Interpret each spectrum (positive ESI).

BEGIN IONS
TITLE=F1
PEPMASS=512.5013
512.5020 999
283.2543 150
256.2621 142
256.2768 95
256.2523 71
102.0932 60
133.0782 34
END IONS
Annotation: Tentative composition C32H66NO3+. Retention 2203 s.

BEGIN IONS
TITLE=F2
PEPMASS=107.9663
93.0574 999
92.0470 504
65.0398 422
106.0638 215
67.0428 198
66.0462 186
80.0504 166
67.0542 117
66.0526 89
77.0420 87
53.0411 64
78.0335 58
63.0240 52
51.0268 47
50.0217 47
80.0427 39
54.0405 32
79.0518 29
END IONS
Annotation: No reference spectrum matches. No formula scored well. Retention 2204 s.

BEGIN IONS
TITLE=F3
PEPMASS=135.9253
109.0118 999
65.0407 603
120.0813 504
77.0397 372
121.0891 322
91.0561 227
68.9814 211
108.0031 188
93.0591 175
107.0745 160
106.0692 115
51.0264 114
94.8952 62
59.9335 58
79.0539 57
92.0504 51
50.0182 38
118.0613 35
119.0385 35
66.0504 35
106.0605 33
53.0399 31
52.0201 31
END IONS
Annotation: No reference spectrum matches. No formula scored well. Retention 2205 s.

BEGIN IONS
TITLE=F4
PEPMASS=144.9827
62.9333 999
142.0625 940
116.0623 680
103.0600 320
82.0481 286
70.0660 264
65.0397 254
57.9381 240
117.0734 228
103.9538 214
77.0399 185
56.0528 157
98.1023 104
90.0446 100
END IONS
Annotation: Tentative composition C5H2N2NaS+. Retention 2208 s.

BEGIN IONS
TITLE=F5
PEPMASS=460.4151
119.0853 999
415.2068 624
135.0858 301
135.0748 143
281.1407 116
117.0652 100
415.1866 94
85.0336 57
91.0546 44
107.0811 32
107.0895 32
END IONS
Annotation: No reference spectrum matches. No formula scored well. By mass alone: 119.0853 C9H11+, 117.0652 C4H9N2O2+. Retention 2213 s.

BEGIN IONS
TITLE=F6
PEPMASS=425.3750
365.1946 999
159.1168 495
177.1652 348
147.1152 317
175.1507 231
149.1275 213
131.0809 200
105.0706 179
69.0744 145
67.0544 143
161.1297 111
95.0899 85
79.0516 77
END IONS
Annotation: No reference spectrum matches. No formula scored well. By mass alone: 159.1168 C12H15+, 149.1275 C6H17N2O2+, 131.0809 C5H11N2O2+, 105.0706 C8H9+, 67.0544 C5H7+. Retention 2215 s.

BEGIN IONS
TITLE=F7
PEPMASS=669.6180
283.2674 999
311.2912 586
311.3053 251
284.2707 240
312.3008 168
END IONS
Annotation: Tentative composition C41H82NO5+. The selected precursor is its M+1 isotope peak. Retention 2219 s.

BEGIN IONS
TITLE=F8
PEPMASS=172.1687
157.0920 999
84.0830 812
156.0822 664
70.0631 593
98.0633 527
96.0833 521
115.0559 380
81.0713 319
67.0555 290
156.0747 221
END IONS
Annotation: Tentative composition C10H22NO+. Much of the strong signal is not assigned to this ion. Retention 2234 s.

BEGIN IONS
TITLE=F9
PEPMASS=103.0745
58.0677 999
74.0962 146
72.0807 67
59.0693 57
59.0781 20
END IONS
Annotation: The ion is C5H11O2+. Much of the strong signal is not assigned to this ion. Retention 2238 s.

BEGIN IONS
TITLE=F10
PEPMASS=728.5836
728.5885 999 precursor
711.5673 337 C38H79O11+ (loss of NH3)
133.0855 56
221.1306 39
341.3406 39 C22H45O2+
385.3812 31 C28H49+
711.5364 28
693.5493 28 C38H77O10+ (loss of H2O + NH3)
177.1114 25
89.0616 20
537.4780 12
291.9258 9
END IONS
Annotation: Tentatively CCCCCCCCCCCCCCCCCCOCCOCCOCCOCCOCCOCCOCCOCCOCCOCCO or a related isomer (C38H78O11, [M+NH4]+). Retention 2243 s.
Chance of each structure for C38H78O11 [M+NH4]+: CCCCCCCCCCCCCCCCCCOCCOCCOCCOCCOCCOCCOCCOCCOCCOCCO (60%); other (40%)

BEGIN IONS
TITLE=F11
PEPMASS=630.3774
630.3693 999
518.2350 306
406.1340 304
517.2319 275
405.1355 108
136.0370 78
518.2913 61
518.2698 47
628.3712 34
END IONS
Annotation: Tentative composition C38H50N3O5+. The selected precursor is its M+2 isotope peak. Retention 2244 s.

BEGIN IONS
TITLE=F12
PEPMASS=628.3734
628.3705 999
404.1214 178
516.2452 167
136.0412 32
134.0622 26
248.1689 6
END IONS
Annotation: The ion is C38H50N3O5+. This scan alone may not settle the call. Retention 2245 s.

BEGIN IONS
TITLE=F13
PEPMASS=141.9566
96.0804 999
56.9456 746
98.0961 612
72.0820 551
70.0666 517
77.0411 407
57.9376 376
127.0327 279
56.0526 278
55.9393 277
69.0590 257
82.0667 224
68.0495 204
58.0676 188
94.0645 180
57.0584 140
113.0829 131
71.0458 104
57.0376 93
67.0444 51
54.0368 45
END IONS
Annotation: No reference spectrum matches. No formula scored well. Retention 2247 s.

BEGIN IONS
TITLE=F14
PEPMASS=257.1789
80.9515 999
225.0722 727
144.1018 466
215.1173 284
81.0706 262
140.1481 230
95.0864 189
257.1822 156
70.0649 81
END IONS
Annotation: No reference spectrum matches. No formula scored well. By mass alone: 95.0864 C7H11+, 81.0706 C6H9+, 70.0649 C4H8N+. Retention 2249 s.

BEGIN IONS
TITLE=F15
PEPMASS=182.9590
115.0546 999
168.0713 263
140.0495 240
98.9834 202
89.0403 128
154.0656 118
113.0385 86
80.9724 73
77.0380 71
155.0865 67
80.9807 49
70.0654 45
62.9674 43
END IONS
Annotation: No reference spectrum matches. No formula scored well. Retention 2260 s.

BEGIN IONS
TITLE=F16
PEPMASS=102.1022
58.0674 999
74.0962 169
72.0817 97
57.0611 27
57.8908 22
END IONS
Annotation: Tentative composition C4H12N3+. This spectrum alone may not be enough to confirm it. Much of the strong signal is not assigned to this ion. Retention 2261 s.

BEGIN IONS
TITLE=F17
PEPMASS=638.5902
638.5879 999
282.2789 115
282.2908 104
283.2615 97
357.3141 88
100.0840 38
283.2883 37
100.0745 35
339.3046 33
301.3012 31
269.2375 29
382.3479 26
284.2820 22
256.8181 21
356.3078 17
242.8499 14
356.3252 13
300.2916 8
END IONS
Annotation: Tentatively CCCCCCCCCCCCCCCC(=O)N(CCO)CC(O)CN(CCO)C(=O)CCCCCCCCCCCCCCC or a related isomer (C39H78N2O5, [M+H-H2O]+). The selected precursor is its M+1 isotope peak. Retention 2262 s.

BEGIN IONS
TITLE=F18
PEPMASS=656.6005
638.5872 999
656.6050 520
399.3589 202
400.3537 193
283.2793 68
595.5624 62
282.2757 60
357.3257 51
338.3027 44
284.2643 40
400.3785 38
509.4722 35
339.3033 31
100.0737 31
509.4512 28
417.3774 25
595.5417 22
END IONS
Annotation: The ion is C39H79N2O5+. The selected precursor is its M+1 isotope peak. Retention 2266 s.

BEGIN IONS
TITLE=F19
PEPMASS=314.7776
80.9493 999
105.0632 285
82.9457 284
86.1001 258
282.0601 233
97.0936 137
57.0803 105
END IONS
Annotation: Reads as inorganic or metal-containing ion. Retention 2271 s.

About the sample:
Source given for the study: vinegar
Instrument: Agilent 5977B,  TripleTOF5600
Material: commercial vinegar
Study: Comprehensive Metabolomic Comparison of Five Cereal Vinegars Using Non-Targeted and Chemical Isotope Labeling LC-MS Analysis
